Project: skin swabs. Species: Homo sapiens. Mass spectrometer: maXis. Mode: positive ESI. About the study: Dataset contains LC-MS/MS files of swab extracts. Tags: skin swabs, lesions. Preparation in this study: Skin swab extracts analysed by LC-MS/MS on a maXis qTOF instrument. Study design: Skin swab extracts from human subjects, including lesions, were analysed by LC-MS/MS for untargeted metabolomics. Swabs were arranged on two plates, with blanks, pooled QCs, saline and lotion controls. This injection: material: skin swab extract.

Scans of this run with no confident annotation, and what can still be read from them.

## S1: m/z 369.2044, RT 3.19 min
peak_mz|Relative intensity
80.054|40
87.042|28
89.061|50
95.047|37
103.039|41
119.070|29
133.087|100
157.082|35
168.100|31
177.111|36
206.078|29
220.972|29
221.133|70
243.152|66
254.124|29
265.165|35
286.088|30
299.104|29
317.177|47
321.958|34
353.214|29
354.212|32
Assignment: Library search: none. No confident formula. Fragments with one fitting formula: 119.070 C5H11O3+, 89.061 C4H9O2+, 87.042 C4H7O2+.

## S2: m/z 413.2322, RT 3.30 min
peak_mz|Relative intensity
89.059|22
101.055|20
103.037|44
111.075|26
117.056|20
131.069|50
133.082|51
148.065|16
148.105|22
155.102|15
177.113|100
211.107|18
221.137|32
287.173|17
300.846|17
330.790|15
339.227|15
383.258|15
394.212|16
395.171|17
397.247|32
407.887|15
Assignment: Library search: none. No confident formula. Fragments with one fitting formula: 103.037 C4H7O3+, 89.059 C4H9O2+.

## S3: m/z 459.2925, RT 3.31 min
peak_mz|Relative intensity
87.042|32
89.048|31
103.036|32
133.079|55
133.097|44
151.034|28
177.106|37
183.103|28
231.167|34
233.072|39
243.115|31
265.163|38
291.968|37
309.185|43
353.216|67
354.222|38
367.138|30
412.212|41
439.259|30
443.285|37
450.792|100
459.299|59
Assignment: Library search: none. No confident formula. Fragments with one fitting formula: 87.042 C4H7O2+.

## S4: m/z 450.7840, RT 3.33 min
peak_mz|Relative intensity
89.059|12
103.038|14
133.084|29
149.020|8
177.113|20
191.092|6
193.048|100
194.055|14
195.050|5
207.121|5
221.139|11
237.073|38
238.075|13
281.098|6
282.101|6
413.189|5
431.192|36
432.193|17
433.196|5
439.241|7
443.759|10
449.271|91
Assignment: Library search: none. No confident formula. Fragments with one fitting formula: 103.038 C4H7O3+, 89.059 C4H9O2+.

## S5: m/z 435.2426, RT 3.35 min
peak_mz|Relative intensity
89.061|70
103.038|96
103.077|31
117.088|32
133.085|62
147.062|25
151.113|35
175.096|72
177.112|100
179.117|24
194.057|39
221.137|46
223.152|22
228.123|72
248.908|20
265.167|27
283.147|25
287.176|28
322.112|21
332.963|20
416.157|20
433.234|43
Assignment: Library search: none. No confident formula. Fragments with one fitting formula: 103.038 C4H7O3+, 89.061 C4H9O2+.

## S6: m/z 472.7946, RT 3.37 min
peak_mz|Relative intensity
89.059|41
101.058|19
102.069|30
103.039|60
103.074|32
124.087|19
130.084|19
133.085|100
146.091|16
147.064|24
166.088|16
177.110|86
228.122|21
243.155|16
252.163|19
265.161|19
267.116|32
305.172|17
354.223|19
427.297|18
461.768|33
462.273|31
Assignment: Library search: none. No confident formula. Fragments with one fitting formula: 146.091 C5H12N3O2+, 89.059 C4H9O2+.

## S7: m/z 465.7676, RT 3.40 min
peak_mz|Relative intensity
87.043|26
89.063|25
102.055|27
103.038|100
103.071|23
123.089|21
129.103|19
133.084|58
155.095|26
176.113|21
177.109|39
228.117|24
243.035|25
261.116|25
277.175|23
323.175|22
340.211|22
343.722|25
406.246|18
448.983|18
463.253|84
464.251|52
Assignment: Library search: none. No confident formula. Fragments with one fitting formula: 103.038 C4H7O3+, 102.055 C4H8NO2+, 87.043 C4H7O2+.

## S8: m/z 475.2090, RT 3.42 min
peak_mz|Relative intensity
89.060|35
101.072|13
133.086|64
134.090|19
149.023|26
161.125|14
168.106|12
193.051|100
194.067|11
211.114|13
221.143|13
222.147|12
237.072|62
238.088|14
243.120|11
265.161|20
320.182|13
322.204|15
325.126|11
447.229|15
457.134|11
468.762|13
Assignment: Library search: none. No confident formula. Fragments with one fitting formula: 101.072 C4H9N2O+, 89.060 C4H9O2+.
